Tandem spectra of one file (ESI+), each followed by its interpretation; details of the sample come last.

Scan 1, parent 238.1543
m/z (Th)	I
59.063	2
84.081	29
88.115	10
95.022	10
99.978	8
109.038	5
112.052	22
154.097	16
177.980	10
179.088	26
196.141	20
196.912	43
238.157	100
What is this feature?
Tentative composition C12H20N3O2+. A better scan would help confirm this. RT 3.4 min.

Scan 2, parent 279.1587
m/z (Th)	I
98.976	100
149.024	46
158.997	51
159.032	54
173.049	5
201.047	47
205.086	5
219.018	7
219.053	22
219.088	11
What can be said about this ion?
Likely calcium adduct ion: CaC10H27N2O4+. Estimated probability 0.73. RT 3.4 min.

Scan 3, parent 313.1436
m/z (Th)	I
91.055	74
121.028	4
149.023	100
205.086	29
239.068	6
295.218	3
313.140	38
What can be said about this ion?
[M+H]+ of C19H20O4; probably Benzyl butyl phthalate, CCCCOC(=O)c1ccccc1C(=O)OCc1ccccc1 or a near isomer. Likely class: Benzene and substituted derivatives. Estimated probability 0.81. RT 3.4 min.
Peaks:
205.086: C12H13O3+ (loss of C7H8O)
149.023: C8H5O3+ (loss of C11H16O)
121.028: C7H5O2+ (loss of C12H16O2)
91.055: C7H7+
Chance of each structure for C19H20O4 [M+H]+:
Benzyl butyl phthalate, CCCCOC(=O)c1ccccc1C(=O)OCc1ccccc1 0.45
not listed 0.55

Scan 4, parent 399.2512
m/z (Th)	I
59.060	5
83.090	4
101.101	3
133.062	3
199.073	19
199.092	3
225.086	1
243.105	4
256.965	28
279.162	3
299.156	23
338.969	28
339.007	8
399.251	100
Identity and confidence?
Tentative composition C18H40O7P+. RT 3.4 min.

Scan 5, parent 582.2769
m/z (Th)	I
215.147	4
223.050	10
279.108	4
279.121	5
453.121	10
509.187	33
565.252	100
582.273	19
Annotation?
Tentative composition C29H46NO7P2+. Estimated probability 0.59. RT 3.4 min.
Peaks:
582.273: C29H46NO7P2+ precursor
565.252: C29H43O7P2+ (loss of NH3)
509.187: C25H35O7P2+ (loss of C4H11N)
223.050: C4H17O6P2+

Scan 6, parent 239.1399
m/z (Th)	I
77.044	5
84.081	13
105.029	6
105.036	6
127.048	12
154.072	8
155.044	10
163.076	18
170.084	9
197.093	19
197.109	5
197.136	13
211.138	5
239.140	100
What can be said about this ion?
Losses from the precursor: C3H6 to 197.093. Fragments with one fitting formula: 84.081 C5H10N+. Often a marker: 84.081 (lysine or pipecolate immonium); isomers are possible. RT 3.5 min.

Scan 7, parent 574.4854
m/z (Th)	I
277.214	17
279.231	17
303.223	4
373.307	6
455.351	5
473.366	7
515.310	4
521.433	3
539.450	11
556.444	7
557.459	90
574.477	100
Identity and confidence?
Losses from the precursor: NH3 to 557.459, H2O + NH3 to 539.450. RT 3.5 min.

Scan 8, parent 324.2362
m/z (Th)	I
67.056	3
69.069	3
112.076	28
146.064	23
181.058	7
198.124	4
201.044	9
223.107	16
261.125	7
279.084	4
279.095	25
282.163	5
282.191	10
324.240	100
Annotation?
Fragments with one fitting formula: 69.069 C5H9+. RT 3.5 min.

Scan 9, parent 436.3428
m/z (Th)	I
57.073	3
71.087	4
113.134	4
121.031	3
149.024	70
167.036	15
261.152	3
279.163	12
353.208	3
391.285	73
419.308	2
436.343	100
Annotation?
Likely formula C26H42O4 ([M+NH4]+, ion C26H46NO4+). A better scan would help confirm this. Estimated probability 0.74. RT 3.5 min.
Peaks:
436.343: C26H46NO4+ precursor
391.285: C24H39O4+ (loss of C2H7N)
149.024: C8H5O3+
113.134: C8H17+

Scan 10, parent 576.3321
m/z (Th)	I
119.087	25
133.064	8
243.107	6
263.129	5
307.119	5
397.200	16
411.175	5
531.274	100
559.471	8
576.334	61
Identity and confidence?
Losses from the precursor: C2H7N to 531.274. Fragments with one fitting formula: 119.087 C9H11+. Ranked ion formulas (unconfirmed): C28H51NO9P+ (score 0.18, explains 85%). RT 3.5 min.

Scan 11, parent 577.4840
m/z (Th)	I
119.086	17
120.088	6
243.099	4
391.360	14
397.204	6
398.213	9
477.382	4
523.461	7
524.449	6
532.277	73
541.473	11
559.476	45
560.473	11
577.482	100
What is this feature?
Tentative composition C36H65O5+. A better scan would help confirm this. RT 3.5 min.

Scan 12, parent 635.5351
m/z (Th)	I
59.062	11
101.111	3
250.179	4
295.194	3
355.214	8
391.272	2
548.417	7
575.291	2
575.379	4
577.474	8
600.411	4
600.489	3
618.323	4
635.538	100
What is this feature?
Tentative composition C38H71N2O5+. Another ion of the same compound would help confirm this. RT 3.5 min.

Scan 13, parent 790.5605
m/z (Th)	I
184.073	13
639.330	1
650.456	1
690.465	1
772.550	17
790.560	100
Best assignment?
Tentative composition C42H81NO10P+. Likely class: Glycerophospholipids. Estimated probability 0.90. RT 3.5 min.
Peaks:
790.560: C42H81NO10P+ precursor
772.550: C42H79NO9P+ (loss of H2O)
184.073: C5H15NO4P+

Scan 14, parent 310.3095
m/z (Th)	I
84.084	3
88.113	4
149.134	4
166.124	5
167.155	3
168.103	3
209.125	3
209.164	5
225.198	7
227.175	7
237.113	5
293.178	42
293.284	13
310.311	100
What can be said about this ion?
Tentative composition C20H40NO+. A better scan would help confirm this. RT 3.5 min.

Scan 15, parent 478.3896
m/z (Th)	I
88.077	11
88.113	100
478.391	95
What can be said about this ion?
Tentative composition C29H52NO4+. Estimated probability 0.87. RT 3.6 min.
Peaks:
478.391: C29H52NO4+ precursor
88.113: C5H14N+
88.077: C4H10NO+

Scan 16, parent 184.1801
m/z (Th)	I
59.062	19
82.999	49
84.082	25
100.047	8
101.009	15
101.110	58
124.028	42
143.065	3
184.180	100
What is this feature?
Tentative composition C10H22N3+. The call may need more than this one scan. RT 3.6 min.

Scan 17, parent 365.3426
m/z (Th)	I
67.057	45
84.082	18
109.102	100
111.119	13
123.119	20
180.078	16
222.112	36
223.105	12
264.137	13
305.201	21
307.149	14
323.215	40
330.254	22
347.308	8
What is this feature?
Fragments with one fitting formula: 109.102 C8H13+, 84.082 C5H10N+. Often a marker: 84.082 (lysine or pipecolate immonium); isomers are possible. RT 3.6 min.

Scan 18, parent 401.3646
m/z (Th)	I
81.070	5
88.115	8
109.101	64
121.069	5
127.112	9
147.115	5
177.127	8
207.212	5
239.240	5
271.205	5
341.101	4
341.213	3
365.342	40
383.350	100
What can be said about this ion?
Fragments with one fitting formula: 127.112 C8H15O+, 109.101 C8H13+, 81.070 C6H9+. RT 3.6 min.

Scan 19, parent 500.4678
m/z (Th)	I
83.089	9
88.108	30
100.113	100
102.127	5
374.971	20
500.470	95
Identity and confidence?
Fragments with one fitting formula: 100.113 C6H14N+. Ranked ion formulas (unconfirmed): C30H62NO4+ (score 0.38, explains 40%). RT 3.6 min.

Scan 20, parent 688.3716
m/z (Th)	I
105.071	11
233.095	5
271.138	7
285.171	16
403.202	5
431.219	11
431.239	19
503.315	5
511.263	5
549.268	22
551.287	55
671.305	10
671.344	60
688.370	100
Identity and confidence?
Losses from the precursor: NH3 to 671.344. Ranked ion formulas (unconfirmed): C41H49F3N3O3+ (score 0.10, explains 95%). RT 3.6 min.

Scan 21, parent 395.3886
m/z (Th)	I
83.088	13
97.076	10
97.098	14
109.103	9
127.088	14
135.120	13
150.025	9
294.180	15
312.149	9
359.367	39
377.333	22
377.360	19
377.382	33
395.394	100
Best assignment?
Tentative composition C26H51O2+. RT 3.6 min.

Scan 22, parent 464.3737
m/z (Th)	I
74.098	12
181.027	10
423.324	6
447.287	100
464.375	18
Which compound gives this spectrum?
Tentative composition C28H50NO4+. A better scan would help confirm this. Much of the strong signal is not assigned to this ion. RT 3.6 min.

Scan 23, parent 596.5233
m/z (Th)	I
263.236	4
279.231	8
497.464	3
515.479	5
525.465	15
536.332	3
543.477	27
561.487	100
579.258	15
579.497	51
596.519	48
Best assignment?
Tentative composition C36H70NO5+. Estimated probability 0.76. RT 3.6 min.
Peaks:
579.497: C36H67O5+ (loss of NH3)
561.487: C36H65O4+ (loss of H2O + NH3)
543.477: C36H63O3+ (loss of 2 H2O + NH3)
525.465: C36H61O2+ (loss of H9NO3)

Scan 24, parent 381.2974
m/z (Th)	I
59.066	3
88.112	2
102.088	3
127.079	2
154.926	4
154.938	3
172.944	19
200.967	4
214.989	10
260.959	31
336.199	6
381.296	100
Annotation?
Composition C21H42NaO4+; not identified further. Another ion of the same compound would help confirm this. RT 3.7 min.

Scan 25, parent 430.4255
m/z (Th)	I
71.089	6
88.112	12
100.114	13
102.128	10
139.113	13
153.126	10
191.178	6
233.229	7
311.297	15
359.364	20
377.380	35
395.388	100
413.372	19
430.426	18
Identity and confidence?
Likely formula C26H52O3 ([M+NH4]+, ion C26H56NO3+). A better scan would help confirm this. Estimated probability 0.91. RT 3.7 min.
Peaks:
430.426: C26H56NO3+ precursor
395.388: C26H51O2+ (loss of H2O + NH3)
377.380: C26H49O+ (loss of 2 H2O + NH3)
139.113: C9H15O+
Chance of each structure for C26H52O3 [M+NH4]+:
18-hydroxyhexacosanoic acid, CCCCCCCCC(O)CCCCCCCCCCCCCCCCC(=O)O 0.06
17-hydroxyhexacosanoic acid, CCCCCCCCCC(O)CCCCCCCCCCCCCCCC(=O)O 0.05
16-hydroxyhexacosanoic acid, CCCCCCCCCCC(O)CCCCCCCCCCCCCCC(=O)O 0.04
20-hydroxyhexacosanoic acid, CCCCCCC(O)CCCCCCCCCCCCCCCCCCC(=O)O 0.04
9-hydroxyhexacosanoic acid, CCCCCCCCCCCCCCCCCC(O)CCCCCCCC(=O)O 0.04
not listed 0.77

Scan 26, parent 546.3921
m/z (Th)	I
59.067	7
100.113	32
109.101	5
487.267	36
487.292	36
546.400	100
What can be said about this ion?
Fragments with one fitting formula: 109.101 C8H13+, 100.113 C6H14N+. RT 3.7 min.

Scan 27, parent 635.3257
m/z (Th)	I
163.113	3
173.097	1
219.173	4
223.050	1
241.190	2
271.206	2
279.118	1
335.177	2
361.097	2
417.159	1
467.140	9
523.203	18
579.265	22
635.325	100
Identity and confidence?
Losses from the precursor: C4H8 to 579.265. Fragments with one fitting formula: 163.113 C11H15O+. RT 3.7 min.

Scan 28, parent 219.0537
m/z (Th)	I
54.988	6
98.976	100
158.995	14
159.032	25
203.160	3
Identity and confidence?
Likely metal adduct ion. Estimated probability 0.60. RT 3.7 min.

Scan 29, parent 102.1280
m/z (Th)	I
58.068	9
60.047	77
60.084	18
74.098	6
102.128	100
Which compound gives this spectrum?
Tentative composition C6H16N+. RT 3.8 min.

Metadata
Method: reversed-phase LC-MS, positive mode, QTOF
Run type: pooled QC
Study: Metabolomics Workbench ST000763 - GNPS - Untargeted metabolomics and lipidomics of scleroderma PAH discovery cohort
